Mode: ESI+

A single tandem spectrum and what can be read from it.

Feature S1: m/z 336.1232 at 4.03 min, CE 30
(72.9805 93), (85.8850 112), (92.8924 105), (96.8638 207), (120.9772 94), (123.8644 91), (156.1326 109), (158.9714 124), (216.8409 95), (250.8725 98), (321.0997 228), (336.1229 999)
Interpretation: The ion is C18H19NNaO4+. This ion alone may not settle the call.
